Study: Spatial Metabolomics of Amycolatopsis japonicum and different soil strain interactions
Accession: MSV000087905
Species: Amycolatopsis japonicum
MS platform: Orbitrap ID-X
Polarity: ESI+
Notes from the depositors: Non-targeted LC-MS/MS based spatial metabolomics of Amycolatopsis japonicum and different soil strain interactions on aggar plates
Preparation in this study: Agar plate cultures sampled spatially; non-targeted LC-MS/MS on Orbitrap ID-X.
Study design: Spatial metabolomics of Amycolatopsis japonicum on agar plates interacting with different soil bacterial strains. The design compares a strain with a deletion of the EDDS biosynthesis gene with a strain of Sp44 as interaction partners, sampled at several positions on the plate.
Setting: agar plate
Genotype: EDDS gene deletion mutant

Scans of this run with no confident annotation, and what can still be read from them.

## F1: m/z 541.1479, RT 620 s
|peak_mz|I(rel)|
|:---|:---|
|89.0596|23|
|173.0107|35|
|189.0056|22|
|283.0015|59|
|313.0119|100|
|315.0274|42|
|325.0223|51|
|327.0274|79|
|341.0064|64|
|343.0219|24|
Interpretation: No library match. Formula: undetermined. Small ions: 89.0596 C4H9O2+.

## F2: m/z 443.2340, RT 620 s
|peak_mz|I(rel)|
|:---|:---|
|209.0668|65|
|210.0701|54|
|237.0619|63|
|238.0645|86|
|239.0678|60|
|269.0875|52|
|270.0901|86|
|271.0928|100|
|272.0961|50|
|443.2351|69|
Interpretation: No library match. Formula: undetermined.

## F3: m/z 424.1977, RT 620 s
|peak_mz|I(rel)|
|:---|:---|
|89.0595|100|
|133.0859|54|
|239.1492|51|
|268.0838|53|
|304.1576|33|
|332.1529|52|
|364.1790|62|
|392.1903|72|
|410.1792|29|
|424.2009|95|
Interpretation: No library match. Formula: undetermined. Small ions: 133.0859 C6H13O3+, 89.0595 C4H9O2+.

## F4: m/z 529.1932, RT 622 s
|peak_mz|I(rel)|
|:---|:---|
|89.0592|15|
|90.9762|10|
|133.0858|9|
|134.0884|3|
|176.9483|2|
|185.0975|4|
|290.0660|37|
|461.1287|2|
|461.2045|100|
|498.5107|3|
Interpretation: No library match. Tentative formulas, best first: C25H29N4O9+ (68% of fragment height). Small ions: 133.0858 C6H13O3+, 89.0592 C4H9O2+.

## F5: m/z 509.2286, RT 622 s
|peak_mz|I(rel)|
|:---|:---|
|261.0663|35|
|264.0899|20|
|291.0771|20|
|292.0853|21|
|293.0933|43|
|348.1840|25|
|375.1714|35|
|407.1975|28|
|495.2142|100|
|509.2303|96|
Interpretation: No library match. Formula: undetermined.

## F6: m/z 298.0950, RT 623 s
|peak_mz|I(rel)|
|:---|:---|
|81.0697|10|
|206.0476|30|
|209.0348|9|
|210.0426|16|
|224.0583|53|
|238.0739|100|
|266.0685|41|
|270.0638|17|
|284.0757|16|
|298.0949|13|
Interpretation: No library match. Tentative formulas, best first: C10H20NO7S+ (91% of fragment height). Precursor loses C2H4 to 270.0638, CH4O to 266.0685, C2H4O2 to 238.0739. Small ions: 81.0697 C6H9+.

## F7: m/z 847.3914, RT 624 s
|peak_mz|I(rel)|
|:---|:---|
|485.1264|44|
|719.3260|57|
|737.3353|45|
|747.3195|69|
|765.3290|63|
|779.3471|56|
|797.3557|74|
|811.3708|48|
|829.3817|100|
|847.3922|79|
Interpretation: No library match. Formula: undetermined. Precursor loses H2O to 829.3817, 2 H2O to 811.3708.

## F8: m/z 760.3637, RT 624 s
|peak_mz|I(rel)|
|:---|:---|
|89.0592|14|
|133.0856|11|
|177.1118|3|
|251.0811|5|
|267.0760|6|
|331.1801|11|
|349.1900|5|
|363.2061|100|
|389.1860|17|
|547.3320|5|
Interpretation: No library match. Formula: undetermined. Small ions: 133.0856 C6H13O3+, 89.0592 C4H9O2+.
